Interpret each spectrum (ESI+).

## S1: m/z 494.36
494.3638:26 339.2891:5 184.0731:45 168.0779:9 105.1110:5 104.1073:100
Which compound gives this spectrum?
Fragments with one fitting formula: 104.1073 C5H14NO+. Commonly read as 104.1073 (choline), though other structures fit. Formula: undetermined. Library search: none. Retention time: 13.3 min.

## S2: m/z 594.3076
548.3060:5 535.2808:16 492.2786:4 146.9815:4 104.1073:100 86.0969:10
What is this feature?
Fragments with one fitting formula: 104.1073 C5H14NO+, 86.0969 C5H12N+. Commonly read as 104.1073 (choline), though other structures fit. Formula: undetermined. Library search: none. Retention time: 13.3 min.

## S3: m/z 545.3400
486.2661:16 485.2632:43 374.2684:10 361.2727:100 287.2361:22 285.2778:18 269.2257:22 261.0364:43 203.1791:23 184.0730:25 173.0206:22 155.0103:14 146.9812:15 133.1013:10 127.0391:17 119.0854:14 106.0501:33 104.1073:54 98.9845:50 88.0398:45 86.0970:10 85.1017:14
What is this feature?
Fragments with one fitting formula: 133.1013 C10H13+, 127.0391 C6H7O3+, 119.0854 C9H11+, 106.0501 C3H8NO3+, 104.1073 C5H14NO+, 88.0398 C3H6NO2+, 86.0970 C5H12N+, 85.1017 C6H13+. Commonly read as 104.1073 (choline), though other structures fit. Formula: undetermined. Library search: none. Retention time: 13.6 min.

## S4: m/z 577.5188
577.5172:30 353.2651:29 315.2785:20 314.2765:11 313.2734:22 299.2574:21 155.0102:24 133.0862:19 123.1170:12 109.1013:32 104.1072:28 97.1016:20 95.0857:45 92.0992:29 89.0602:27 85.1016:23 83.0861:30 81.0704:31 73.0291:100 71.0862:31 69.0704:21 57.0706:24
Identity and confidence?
Fragments with one fitting formula: 133.0862 C6H13O3+, 123.1170 C9H15+, 109.1013 C8H13+, 104.1072 C5H14NO+, 97.1016 C7H13+, 95.0857 C7H11+, 89.0602 C4H9O2+, 85.1016 C6H13+, 83.0861 C6H11+, 81.0704 C6H9+, 73.0291 C3H5O2+, 71.0862 C5H11+, 69.0704 C5H9+, 57.0706 C4H9+. Commonly read as 133.0862 (polyethylene glycol unit), 104.1072 (choline), 89.0602 (polyethylene glycol unit), though other structures fit. Formula: undetermined. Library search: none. Retention time: 13.3 min.

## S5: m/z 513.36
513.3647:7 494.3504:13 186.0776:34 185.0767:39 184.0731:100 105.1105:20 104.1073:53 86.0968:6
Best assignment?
Fragments with one fitting formula: 104.1073 C5H14NO+, 86.0968 C5H12N+. Commonly read as 104.1073 (choline), though other structures fit. Formula: undetermined. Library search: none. Retention time: 13.5 min.

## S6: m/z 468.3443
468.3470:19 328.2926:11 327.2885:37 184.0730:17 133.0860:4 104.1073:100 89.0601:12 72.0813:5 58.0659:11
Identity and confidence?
Fragments with one fitting formula: 104.1073 C5H14NO+, 89.0601 C4H9O2+, 72.0813 C4H10N+, 58.0659 C3H8N+. Commonly read as 104.1073 (choline), though other structures fit. Formula: undetermined. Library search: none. Retention time: 13.4 min.

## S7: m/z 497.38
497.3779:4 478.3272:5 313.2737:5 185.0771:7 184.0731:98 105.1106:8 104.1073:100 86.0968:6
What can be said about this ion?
Tentatively the lipid LPC O-17:0 (C25H54NO6P, [M+H]+). The selected precursor is its M+1 isotope peak. Retention time: 13.3 min.

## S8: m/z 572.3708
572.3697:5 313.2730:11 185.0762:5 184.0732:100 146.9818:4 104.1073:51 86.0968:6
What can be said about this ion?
Fragments with one fitting formula: 104.1073 C5H14NO+, 86.0968 C5H12N+. Commonly read as 104.1073 (choline), though other structures fit. Formula: undetermined. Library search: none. Retention time: 13.3 min.

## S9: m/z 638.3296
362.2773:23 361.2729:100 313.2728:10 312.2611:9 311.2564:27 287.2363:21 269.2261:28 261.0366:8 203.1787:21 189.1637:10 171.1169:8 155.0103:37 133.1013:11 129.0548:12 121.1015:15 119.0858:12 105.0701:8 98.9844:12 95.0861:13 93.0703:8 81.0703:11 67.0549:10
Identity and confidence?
Fragments with one fitting formula: 171.1169 C13H15+, 133.1013 C10H13+, 129.0548 C6H9O3+, 121.1015 C9H13+, 119.0858 C9H11+, 105.0701 C8H9+, 95.0861 C7H11+, 93.0703 C7H9+, 81.0703 C6H9+, 67.0549 C5H7+. Formula: undetermined. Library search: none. Retention time: 13.4 min.

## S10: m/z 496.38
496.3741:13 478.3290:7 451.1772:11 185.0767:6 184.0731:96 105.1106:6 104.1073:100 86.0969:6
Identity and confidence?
Fragments with one fitting formula: 104.1073 C5H14NO+, 86.0969 C5H12N+. Commonly read as 104.1073 (choline), though other structures fit. Formula: undetermined. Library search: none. Retention time: 13.6 min.

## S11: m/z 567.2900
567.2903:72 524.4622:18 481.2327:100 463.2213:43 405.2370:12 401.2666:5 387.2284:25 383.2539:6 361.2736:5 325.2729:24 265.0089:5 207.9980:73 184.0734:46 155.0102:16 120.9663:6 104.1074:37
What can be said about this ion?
Fragments with one fitting formula: 104.1074 C5H14NO+. Commonly read as 104.1074 (choline), though other structures fit. Formula: undetermined. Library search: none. Retention time: 13.3 min.

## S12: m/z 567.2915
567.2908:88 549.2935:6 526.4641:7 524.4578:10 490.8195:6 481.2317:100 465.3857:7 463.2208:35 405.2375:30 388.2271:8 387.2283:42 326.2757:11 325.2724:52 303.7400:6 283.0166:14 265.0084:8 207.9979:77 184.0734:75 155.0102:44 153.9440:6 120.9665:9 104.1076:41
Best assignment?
Fragments with one fitting formula: 104.1076 C5H14NO+. Commonly read as 104.1076 (choline), though other structures fit. Formula: undetermined. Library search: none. Retention time: 13.5 min.

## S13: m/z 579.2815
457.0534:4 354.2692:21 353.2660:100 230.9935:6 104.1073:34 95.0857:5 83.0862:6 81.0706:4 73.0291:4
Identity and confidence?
Fragments with one fitting formula: 104.1073 C5H14NO+, 95.0857 C7H11+, 83.0862 C6H11+. Commonly read as 104.1073 (choline), though other structures fit. Formula: undetermined. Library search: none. Retention time: 13.3 min.

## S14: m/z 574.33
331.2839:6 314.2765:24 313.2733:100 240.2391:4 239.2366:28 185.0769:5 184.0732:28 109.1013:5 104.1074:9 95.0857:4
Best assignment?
Fragments with one fitting formula: 104.1074 C5H14NO+. Formula: undetermined. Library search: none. Retention time: 13.5 min.

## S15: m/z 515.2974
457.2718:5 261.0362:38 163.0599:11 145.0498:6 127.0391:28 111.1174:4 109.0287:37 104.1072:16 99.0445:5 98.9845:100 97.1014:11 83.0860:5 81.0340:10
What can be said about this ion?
Fragments with one fitting formula: 109.0287 C6H5O2+, 104.1072 C5H14NO+, 97.1014 C7H13+, 83.0860 C6H11+, 81.0340 C5H5O+. Commonly read as 104.1072 (choline), though other structures fit. Formula: undetermined. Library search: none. Retention time: 13.4 min.

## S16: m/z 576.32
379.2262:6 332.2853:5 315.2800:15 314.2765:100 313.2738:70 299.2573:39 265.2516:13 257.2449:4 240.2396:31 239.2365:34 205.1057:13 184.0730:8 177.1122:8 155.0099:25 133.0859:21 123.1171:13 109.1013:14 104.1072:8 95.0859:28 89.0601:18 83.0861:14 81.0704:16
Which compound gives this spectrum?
Fragments with one fitting formula: 123.1171 C9H15+, 109.1013 C8H13+, 104.1072 C5H14NO+, 95.0859 C7H11+, 89.0601 C4H9O2+, 83.0861 C6H11+, 81.0704 C6H9+. Commonly read as 89.0601 (polyethylene glycol unit), though other structures fit. Formula: undetermined. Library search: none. Retention time: 13.4 min.

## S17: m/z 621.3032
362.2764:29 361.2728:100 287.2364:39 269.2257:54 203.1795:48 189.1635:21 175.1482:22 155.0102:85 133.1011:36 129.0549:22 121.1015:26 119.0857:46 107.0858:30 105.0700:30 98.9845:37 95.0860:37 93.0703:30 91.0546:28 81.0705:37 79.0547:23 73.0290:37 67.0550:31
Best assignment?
Fragments with one fitting formula: 133.1011 C10H13+, 129.0549 C6H9O3+, 121.1015 C9H13+, 119.0857 C9H11+, 107.0858 C8H11+, 105.0700 C8H9+, 95.0860 C7H11+, 93.0703 C7H9+, 91.0546 C7H7+, 81.0705 C6H9+, 79.0547 C6H7+, 73.0290 C3H5O2+, 67.0550 C5H7+. Commonly read as 91.0546 (benzyl or tropylium), though other structures fit. Formula: undetermined. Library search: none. Retention time: 13.3 min.

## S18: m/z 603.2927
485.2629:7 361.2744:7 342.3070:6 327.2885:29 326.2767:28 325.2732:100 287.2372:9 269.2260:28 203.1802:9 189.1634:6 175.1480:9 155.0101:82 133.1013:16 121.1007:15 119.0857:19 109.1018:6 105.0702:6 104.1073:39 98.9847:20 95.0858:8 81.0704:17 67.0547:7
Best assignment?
Fragments with one fitting formula: 133.1013 C10H13+, 119.0857 C9H11+, 109.1018 C8H13+, 105.0702 C8H9+, 104.1073 C5H14NO+, 95.0858 C7H11+, 81.0704 C6H9+, 67.0547 C5H7+. Commonly read as 104.1073 (choline), though other structures fit. Formula: undetermined. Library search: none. Retention time: 13.5 min.

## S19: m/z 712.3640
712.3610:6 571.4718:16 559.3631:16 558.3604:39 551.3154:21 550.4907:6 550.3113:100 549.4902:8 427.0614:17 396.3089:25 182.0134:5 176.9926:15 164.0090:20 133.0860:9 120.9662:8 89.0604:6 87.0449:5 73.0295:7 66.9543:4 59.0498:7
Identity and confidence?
Fragments with one fitting formula: 89.0604 C4H9O2+, 59.0498 C3H7O+. Formula: undetermined. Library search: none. Retention time: 13.3 min.

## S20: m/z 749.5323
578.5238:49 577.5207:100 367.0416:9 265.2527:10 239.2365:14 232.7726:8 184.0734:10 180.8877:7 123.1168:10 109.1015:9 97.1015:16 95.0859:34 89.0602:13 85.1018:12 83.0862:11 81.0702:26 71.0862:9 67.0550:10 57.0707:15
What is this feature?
Fragments with one fitting formula: 123.1168 C9H15+, 109.1015 C8H13+, 97.1015 C7H13+, 95.0859 C7H11+, 89.0602 C4H9O2+, 85.1018 C6H13+, 83.0862 C6H11+, 81.0702 C6H9+, 71.0862 C5H11+, 67.0550 C5H7+, 57.0707 C4H9+. Formula: undetermined. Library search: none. Retention time: 13.3 min.

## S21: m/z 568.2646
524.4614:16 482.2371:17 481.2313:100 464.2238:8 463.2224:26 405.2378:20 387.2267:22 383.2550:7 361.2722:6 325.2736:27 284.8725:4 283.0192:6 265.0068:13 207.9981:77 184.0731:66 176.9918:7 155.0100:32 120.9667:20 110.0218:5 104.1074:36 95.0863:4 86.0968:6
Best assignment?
Fragments with one fitting formula: 104.1074 C5H14NO+, 86.0968 C5H12N+. Commonly read as 104.1074 (choline), though other structures fit. Formula: undetermined. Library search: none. Retention time: 13.4 min.

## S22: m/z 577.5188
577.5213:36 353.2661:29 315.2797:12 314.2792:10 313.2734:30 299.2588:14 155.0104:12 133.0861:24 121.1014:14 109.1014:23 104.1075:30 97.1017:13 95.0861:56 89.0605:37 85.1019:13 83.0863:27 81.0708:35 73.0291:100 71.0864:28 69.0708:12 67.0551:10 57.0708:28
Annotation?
Fragments with one fitting formula: 133.0861 C6H13O3+, 121.1014 C9H13+, 109.1014 C8H13+, 104.1075 C5H14NO+, 97.1017 C7H13+, 95.0861 C7H11+, 89.0605 C4H9O2+, 85.1019 C6H13+, 83.0863 C6H11+, 81.0708 C6H9+, 73.0291 C3H5O2+, 71.0864 C5H11+, 69.0708 C5H9+, 67.0551 C5H7+. Commonly read as 133.0861 (polyethylene glycol unit), 104.1075 (choline), 89.0605 (polyethylene glycol unit), though other structures fit. Formula: undetermined. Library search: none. Retention time: 13.5 min.

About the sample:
Sample origin: Theonella swinhoei
Instrument: Q Exactive
Study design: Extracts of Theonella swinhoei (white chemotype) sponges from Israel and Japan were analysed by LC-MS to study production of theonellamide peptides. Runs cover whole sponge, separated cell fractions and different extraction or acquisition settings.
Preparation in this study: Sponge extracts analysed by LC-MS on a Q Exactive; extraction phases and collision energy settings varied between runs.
Study: Theonella swinhoei (white chemotype)
Repository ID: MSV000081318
